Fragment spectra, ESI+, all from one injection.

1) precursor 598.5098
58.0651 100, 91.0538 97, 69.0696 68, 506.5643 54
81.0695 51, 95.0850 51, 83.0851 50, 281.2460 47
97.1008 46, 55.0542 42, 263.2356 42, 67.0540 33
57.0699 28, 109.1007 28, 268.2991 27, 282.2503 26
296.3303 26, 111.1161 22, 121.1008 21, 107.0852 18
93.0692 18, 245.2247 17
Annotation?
The ion is C36H69O6+. The selected precursor is its M+1 isotope peak. RT = 8.8 min

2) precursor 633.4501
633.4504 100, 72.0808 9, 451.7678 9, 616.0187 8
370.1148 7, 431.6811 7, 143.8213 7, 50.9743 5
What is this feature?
Tentative composition C36H66KO6+. Another ion of the same compound would help confirm this. RT = 8.9 min

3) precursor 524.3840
142.0257 100 <C2H9NO4P+>, 383.3643 26, 70.0648 17 <C4H8N+>, 93.0694 13 <C7H9+>
95.0848 13 <C7H11+>, 147.1165 12 <C11H15+>, 81.0694 10 <C6H9+>, 135.1163 10 <C10H15+>
105.0694 9 <C8H9+>, 109.1003 9 <C8H13+>, 69.0696 8 <C5H9+>, 116.0700 8
161.1316 8 <C12H17+>, 67.0538 8 <C5H7+>, 86.0958 8 <C5H12N+>, 184.0720 7
119.0848 7 <C9H11+>, 121.1007 7 <C9H13+>, 57.0698 7 <C4H9+>, 306.2778 6 <C20H36NO+>
83.0853 6 <C6H11+>, 97.1008 6 <C7H13+>
Best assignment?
Tentative composition C30H55NO4P+. This scan alone may not settle the call. RT = 8.8 min

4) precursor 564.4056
564.4045 100 <precursor>, 546.3940 52 <C36H52NO3+ loss of H2O>, 104.1071 23 <C5H14NO+>, 86.0966 12 <C5H12N+>
70.0653 10 <C4H8N+>, 309.2791 10 <C20H37O2+>, 55.0545 9 <C4H7+>, 81.0699 8 <C6H9+>
69.0702 7 <C5H9+>, 280.1708 7 <C19H22NO+>, 71.0858 6 <C5H11+>, 57.0702 5 <C4H9+>
332.2013 5 <C23H26NO+>, 488.1742 5, 318.1871 5 <C22H24NO+>, 93.0546 5 <C3H9O3+>
82.0654 5 <C5H8N+>, 466.3291 5 <C30H44NO3+ loss of C6H10O>, 278.1535 5 <C19H20NO+>, 227.1317 5
57.0338 4 <C3H5O+>, 94.0876 4
What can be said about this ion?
Tentative composition C36H54NO4+. This scan alone may not settle the call. RT = 8.9 min

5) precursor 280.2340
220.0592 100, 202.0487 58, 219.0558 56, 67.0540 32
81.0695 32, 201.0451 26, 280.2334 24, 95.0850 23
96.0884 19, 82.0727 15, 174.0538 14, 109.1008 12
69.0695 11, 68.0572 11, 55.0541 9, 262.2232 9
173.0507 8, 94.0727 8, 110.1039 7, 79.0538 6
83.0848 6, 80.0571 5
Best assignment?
By mass alone: 83.0848 C6H11+, 79.0538 C6H7+, 69.0695 C5H9+, 67.0540 C5H7+, 55.0541 C4H7+. No formula scored well. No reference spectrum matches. RT = 8.8 min

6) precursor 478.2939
306.2787 100 <C20H36NO+>, 198.1850 28 <C12H24NO+>, 98.0603 13 <C5H8NO+>, 55.0546 9 <C4H7+>
69.0700 8 <C5H9+>, 81.0702 7 <C6H9+>, 67.0544 7 <C5H7+>, 118.0564 7
302.3266 6, 274.9307 6, 182.9295 5, 216.1962 5 <C12H26NO2+>
185.1535 5 <C11H21O2+>, 62.9987 5, 71.8768 5, 63.9108 4
Annotation?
[M+H]+ of C23H44NO7P; probably GP-NAE 18:2, CCCCCC=CCC=CCCCCCCCC(=O)NCCOP(=O)(O)OCC(O)CO or a near isomer. Class: Glycerophospholipids. RT = 9.3 min.
Structure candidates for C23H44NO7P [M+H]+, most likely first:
  GP-NAE 18:2, CCCCCC=CCC=CCCCCCCCC(=O)NCCOP(=O)(O)OCC(O)CO: 70%
  not listed: 30%

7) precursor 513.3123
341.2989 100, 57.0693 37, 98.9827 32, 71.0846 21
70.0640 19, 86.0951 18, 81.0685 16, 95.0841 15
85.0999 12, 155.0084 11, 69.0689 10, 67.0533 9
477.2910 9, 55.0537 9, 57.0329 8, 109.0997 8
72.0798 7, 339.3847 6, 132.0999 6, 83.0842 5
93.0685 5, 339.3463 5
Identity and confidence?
By mass alone: 57.0693 C4H9+, 57.0329 C3H5O+, 55.0537 C4H7+. No formula scored well. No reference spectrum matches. RT = 8.6 min

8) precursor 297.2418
81.0697 100 <C6H9+>, 95.0853 98 <C7H11+>, 67.0542 84 <C5H7+>, 109.1011 36 <C8H13+>
121.1009 29 <C9H13+>, 93.0695 24 <C7H9+>, 79.0541 23 <C6H7+>, 279.0736 22
55.0544 21 <C4H7+>, 279.2307 21 <C18H31O2+ loss of H2O>, 83.0855 18 <C6H11+>, 69.0698 16 <C5H9+>
123.1166 15 <C9H15+>, 161.1324 15 <C12H17+>, 261.2197 14, 119.0852 13 <C9H11+>
107.0853 13 <C8H11+>, 91.0538 11 <C7H7+>, 84.0806 10, 135.1165 9 <C10H15+>
105.0695 9 <C8H9+>, 97.0646 9 <C6H9O+>
What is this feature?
A weak lead: FA 18:1;O2, C18H34O4, [M+H-H2O]+. RT = 8.7 min

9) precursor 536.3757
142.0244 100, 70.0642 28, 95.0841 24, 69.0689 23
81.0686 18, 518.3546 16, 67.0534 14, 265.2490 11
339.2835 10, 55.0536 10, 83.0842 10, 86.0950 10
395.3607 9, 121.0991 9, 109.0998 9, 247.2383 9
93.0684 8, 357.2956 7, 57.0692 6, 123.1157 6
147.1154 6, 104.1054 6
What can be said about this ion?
By mass alone: 70.0642 C4H8N+, 67.0534 C5H7+, 57.0692 C4H9+, 55.0536 C4H7+. Commonly read as 70.0642 (proline immonium), though other structures fit. No formula scored well. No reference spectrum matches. RT = 8.6 min

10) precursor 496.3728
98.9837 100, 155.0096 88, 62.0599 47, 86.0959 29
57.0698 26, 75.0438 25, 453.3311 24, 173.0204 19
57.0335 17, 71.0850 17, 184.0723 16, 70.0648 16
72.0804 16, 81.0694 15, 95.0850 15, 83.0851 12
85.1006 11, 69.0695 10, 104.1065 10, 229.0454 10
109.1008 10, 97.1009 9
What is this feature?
By mass alone: 109.1008 C8H13+, 104.1065 C5H14NO+, 97.1009 C7H13+, 95.0850 C7H11+, 86.0959 C5H12N+, 85.1006 C6H13+, 83.0851 C6H11+, 81.0694 C6H9+, 75.0438 C3H7O2+, 72.0804 C4H10N+, 71.0850 C5H11+, 70.0648 C4H8N+, 69.0695 C5H9+, 62.0599 C2H8NO+, 57.0698 C4H9+, 57.0335 C3H5O+. Commonly read as 70.0648 (proline immonium), though other structures fit. No formula scored well. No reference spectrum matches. RT = 8.8 min

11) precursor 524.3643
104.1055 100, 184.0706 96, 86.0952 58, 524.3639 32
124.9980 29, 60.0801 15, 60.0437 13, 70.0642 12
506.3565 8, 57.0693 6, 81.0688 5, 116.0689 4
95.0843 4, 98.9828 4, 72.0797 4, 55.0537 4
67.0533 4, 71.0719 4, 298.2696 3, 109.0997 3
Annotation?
Tentative composition C26H53NO7P+. The selected precursor is its M+2 isotope peak. RT = 8.6 min

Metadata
Sample origin: Mus musculus
Acquired on: Q Exactive
Sample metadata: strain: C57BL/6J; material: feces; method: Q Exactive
Title: Hyperglycemic Gut Antibiotic Resilience
